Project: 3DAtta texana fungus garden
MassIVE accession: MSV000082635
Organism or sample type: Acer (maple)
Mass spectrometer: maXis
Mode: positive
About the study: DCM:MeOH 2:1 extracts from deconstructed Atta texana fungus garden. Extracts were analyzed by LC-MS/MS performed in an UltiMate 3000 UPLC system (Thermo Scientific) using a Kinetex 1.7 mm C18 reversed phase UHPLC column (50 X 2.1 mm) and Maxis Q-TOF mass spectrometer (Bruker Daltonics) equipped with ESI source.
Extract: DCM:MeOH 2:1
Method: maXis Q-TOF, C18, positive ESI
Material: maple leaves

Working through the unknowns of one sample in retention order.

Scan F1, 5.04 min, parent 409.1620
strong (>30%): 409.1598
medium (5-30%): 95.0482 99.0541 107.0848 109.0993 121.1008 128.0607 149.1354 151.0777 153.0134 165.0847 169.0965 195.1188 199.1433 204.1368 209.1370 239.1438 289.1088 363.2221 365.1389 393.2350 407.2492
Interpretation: Tentative composition C22H26NaO6+.

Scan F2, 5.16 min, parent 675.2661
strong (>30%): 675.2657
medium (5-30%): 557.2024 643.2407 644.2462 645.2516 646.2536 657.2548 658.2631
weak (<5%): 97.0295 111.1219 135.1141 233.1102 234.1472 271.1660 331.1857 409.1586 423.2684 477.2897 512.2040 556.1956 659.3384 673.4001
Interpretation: Mass differences fit H2O to 657.2548, CH4O to 643.2407.

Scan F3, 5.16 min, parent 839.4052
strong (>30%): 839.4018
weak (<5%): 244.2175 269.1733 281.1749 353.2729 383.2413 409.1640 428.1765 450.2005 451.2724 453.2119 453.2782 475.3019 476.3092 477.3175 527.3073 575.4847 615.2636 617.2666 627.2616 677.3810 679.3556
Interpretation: Not annotated.

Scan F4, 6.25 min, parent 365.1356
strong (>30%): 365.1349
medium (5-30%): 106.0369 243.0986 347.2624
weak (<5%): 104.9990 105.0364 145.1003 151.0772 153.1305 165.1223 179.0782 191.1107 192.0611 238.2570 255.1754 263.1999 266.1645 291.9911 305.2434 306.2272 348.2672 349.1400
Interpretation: By mass alone: 165.1223 C6H17N2O3+, 145.1003 C11H13+.

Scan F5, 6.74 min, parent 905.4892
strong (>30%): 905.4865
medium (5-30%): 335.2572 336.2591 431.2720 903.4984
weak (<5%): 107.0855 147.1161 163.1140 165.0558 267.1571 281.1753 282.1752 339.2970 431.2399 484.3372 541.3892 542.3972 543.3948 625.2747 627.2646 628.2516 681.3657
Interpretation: By mass alone: 147.1161 C11H15+, 107.0855 C8H11+.

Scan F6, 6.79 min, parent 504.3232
strong (>30%): 375.1710 [C21H28O4P+]
medium (5-30%): 263.0481 319.1099 [C17H20O4P+] 320.1139 376.1746 393.1786 431.2356 [C25H36O4P+] 432.2364 487.2983 [C29H44O4P+]
weak (<5%): 488.3033
Interpretation: Tentatively CC(C)(C)c1cc2c(c(C(C)(C)C)c1)OP(=O)(O)Oc1c(cc(C(C)(C)C)cc1C(C)(C)C)C2 (C29H43O4P, [M+NH4]+).
Candidates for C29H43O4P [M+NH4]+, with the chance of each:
- CC(C)(C)c1cc2c(c(C(C)(C)C)c1)OP(=O)(O)Oc1c(cc(C(C)(C)C)cc1C(C)(C)C)C2, p=0.61
- other, p=0.39

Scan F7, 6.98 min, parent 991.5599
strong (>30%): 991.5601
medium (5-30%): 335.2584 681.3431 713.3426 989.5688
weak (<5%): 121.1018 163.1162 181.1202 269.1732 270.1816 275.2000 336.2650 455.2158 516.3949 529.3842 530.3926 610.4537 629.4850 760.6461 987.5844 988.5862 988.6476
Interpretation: By mass alone: 121.1018 C9H13+.

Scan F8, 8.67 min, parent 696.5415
strong (>30%): 262.2530 [C18H32N+]
medium (5-30%): 109.1021 [C8H13+] 147.1167 [C11H15+] 157.1021 165.1252 263.2530 279.1855 387.1179 463.3239 [C24H47O8+] 516.4869 [C35H64O2+•] 517.4796 [C31H65O5+] 561.2405 577.5152 [C37H69O4+] 595.4620 [C38H61NO4+•] 597.5054 [C36H69O6+] 598.4790 599.5020 [C39H67O4+] 615.3268 678.6442 679.5197 693.4597 694.4366
Interpretation: Tentative composition C40H74NO8+.
